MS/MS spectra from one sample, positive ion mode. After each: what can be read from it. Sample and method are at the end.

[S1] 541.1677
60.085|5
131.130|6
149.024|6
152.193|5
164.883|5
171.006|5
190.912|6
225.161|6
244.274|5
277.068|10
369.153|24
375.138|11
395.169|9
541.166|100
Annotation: Tentative composition C26H30NaO11+. Observed at 13.3 min.

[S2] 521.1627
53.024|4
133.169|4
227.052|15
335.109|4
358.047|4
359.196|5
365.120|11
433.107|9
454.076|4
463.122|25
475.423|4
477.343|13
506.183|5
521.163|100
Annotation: Tentative composition C23H30NaO12+. Observed at 10.7 min.

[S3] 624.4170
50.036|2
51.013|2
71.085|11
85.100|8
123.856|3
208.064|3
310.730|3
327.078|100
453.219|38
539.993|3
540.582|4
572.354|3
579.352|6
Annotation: Tentative composition C38H59NO4P+. Another ion of the same compound would help confirm this. (p = 0.73). Observed at 24.0 min.
Peak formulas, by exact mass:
  71.085 C5H11+
  85.100 C6H13+
  327.078 C18H16O4P+
  453.219 C27H34O4P+

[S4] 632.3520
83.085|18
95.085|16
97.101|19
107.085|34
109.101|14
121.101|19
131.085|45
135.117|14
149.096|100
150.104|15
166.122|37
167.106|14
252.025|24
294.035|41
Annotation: By mass alone: 166.122 C10H16NO+, 149.096 C10H13O+, 135.117 C10H15+, 131.085 C10H11+, 121.101 C9H13+, 109.101 C8H13+, 107.085 C8H11+, 97.101 C7H13+, 95.085 C7H11+, 83.085 C6H11+. Observed at 22.7 min.

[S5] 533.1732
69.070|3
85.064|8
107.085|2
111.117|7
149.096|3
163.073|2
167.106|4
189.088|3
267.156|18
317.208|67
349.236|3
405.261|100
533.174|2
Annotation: By mass alone: 111.117 C8H15+, 85.064 C5H9O+. Observed at 21.2 min.

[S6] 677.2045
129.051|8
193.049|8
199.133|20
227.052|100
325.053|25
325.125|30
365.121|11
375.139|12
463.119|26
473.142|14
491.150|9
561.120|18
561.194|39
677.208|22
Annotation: Likely formula C30H38O16 ([M+Na]+, ion C30H38NaO16+). (p = 0.84). Observed at 13.9 min.
Peak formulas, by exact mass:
  129.051 C4H10NaO3+
  193.049 C10H9O4+
  199.133 C11H19O3+
  227.052 C8H12NaO6+
  325.053 C12H14NaO9+
  325.125 C14H22NaO7+
  365.121 C18H21O8+
  463.119 C20H24NaO11+
  491.150 C22H28NaO11+
  561.120 C24H26NaO14+
  677.208 C30H38NaO16+ (precursor)

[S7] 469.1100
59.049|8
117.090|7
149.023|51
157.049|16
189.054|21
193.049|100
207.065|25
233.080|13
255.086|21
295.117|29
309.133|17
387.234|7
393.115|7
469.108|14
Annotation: By mass alone: 157.049 C7H9O4+, 59.049 C3H7O+. Candidate ion formulas, none certain: C22H22NaO10+ 0.45. Observed at 11.7 min.

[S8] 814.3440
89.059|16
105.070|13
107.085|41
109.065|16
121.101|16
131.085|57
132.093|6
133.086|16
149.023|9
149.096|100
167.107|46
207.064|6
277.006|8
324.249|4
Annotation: By mass alone: 167.107 C10H15O2+, 149.096 C10H13O+, 133.086 C6H13O3+, 131.085 C10H11+, 121.101 C9H13+, 109.065 C7H9O+, 107.085 C8H11+, 105.070 C8H9+, 89.059 C4H9O2+. Possible markers: 133.086 (polyethylene glycol unit), 89.059 (polyethylene glycol unit). Observed at 12.6 min.

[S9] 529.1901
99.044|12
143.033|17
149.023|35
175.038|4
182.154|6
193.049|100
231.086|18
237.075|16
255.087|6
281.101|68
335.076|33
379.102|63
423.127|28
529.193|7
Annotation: Likely formula C24H32O13 ([M+H]+, ion C24H33O13+). (p = 0.79). Observed at 10.6 min.
Peak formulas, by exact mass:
  99.044 C5H7O2+
  143.033 C6H7O4+
  149.023 C8H5O3+
  193.049 C10H9O4+
  231.086 C10H15O6+
  237.075 C12H13O5+
  281.101 C14H17O6+
  335.076 C16H15O8+
  379.102 C18H19O9+
  423.127 C20H23O10+
  529.193 C24H33O13+ (precursor)

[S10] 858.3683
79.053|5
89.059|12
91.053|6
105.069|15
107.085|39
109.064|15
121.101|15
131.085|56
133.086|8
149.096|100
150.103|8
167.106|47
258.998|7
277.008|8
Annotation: By mass alone: 149.096 C10H13O+, 133.086 C6H13O3+, 131.085 C10H11+, 121.101 C9H13+, 109.064 C7H9O+, 107.085 C8H11+, 105.069 C8H9+, 89.059 C4H9O2+. Observed at 13.7 min.

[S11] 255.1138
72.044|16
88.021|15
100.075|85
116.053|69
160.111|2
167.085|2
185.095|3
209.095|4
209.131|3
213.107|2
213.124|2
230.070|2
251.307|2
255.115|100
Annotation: By mass alone: 100.075 C5H10NO+, 72.044 C3H6NO+. Observed at 11.1 min.

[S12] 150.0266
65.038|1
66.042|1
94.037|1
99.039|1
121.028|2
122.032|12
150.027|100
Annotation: Mass differences fit CO to 122.032. Observed at 14.1 min.

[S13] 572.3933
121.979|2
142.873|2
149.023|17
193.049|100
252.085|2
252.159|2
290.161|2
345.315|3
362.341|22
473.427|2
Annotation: Tentative composition C34H54NO6+. (p = 0.55). Observed at 22.2 min.
Peak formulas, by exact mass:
  149.023 C8H5O3+
  193.049 C10H9O4+
  362.341 C24H44NO+

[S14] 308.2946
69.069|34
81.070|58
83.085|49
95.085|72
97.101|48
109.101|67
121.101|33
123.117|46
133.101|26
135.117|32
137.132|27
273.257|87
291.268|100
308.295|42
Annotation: Tentatively the lipid FA 20:2 amide (C20H37NO, [M+H]+). (p = 0.62). Observed at 20.8 min.
Peak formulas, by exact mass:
  69.069 C5H9+
  81.070 C6H9+
  83.085 C6H11+
  95.085 C7H11+
  97.101 C7H13+
  109.101 C8H13+
  121.101 C9H13+
  123.117 C9H15+
  133.101 C10H13+
  135.117 C10H15+
  137.132 C10H17+
  273.257 C20H33+ (loss of H2O + NH3)
  291.268 C20H35O+ (loss of NH3)
  308.295 C20H38NO+ (precursor)

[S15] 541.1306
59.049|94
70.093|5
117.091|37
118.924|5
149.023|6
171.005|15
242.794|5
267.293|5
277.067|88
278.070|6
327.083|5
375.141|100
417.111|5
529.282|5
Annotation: Tentative composition C25H26NaO12+. Another ion of the same compound would help confirm this. (p = 0.83). Observed at 14.1 min.
Peak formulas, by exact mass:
  59.049 C3H7O+
  117.091 C6H13O2+
  149.023 C8H5O3+
  277.067 C12H14NaO6+
  327.083 C16H16NaO6+

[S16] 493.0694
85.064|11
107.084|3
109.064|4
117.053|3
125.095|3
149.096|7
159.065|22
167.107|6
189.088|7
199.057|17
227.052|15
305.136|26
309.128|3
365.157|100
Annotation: By mass alone: 167.107 C10H15O2+, 159.065 C7H11O4+, 149.096 C10H13O+, 85.064 C5H9O+. Observed at 16.3 min.

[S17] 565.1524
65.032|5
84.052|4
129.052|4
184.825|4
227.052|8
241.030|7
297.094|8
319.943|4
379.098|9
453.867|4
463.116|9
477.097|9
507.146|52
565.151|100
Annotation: Tentative composition C24H30NaO14+. (p = 0.73). Observed at 10.4 min.
Peak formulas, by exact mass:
  129.052 C4H10NaO3+
  227.052 C8H12NaO6+
  297.094 C12H18NaO7+
  379.098 C16H20NaO9+
  507.146 C22H28NaO12+ (loss of C2H2O2)
  565.151 C24H30NaO14+ (precursor)

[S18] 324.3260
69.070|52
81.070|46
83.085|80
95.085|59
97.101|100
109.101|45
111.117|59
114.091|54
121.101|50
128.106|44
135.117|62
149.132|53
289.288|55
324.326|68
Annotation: Probably FA 21:1 amide, C21H41NO, as [M+H]+. (p = 0.74). Observed at 21.8 min.
Peak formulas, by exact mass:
  69.070 C5H9+
  81.070 C6H9+
  83.085 C6H11+
  95.085 C7H11+
  97.101 C7H13+
  109.101 C8H13+
  111.117 C8H15+
  114.091 C6H12NO+
  121.101 C9H13+
  128.106 C7H14NO+
  135.117 C10H15+
  149.132 C11H17+
  289.288 C21H37+ (loss of H2O + NH3)
  324.326 C21H42NO+ (precursor)

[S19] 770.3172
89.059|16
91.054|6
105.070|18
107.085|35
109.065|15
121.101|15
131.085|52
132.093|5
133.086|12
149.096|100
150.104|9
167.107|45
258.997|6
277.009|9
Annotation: By mass alone: 167.107 C10H15O2+, 149.096 C10H13O+, 131.085 C10H11+, 121.101 C9H13+, 109.065 C7H9O+, 107.085 C8H11+, 105.070 C8H9+, 91.054 C7H7+, 89.059 C4H9O2+. Possible markers: 89.059 (polyethylene glycol unit). Observed at 12.5 min.

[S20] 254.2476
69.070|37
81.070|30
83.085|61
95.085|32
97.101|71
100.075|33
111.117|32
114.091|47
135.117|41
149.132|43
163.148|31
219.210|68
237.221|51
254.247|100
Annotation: Likely formula C16H31NO ([M+H]+, ion C16H32NO+). Likely class: Fatty Acyls. (p = 0.74). Observed at 19.6 min.
Peak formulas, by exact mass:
  69.070 C5H9+
  81.070 C6H9+
  83.085 C6H11+
  95.085 C7H11+
  97.101 C7H13+
  100.075 C5H10NO+
  111.117 C8H15+
  114.091 C6H12NO+
  135.117 C10H15+
  219.210 C16H27+ (loss of H2O + NH3)
  237.221 C16H29O+ (loss of NH3)
  254.247 C16H32NO+ (precursor)

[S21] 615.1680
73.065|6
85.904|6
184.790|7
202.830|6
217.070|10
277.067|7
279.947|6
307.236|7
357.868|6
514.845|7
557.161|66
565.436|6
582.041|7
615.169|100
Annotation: Tentative composition C28H32NaO14+. (p = 0.87). Observed at 12.4 min.
Peak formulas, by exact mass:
  73.065 C4H9O+
  217.070 C9H13O6+
  277.067 C12H14NaO6+
  557.161 C26H30NaO12+ (loss of C2H2O2)
  615.169 C28H32NaO14+ (precursor)

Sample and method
Source given for the study: environmental samples
Instrument: Q Exactive
Preparation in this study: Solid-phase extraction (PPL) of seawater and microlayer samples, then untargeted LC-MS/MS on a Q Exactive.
Setting: seaspray mesocosm
Material: sea surface microlayer
Extract: solid-phase extraction (PPL)
Study: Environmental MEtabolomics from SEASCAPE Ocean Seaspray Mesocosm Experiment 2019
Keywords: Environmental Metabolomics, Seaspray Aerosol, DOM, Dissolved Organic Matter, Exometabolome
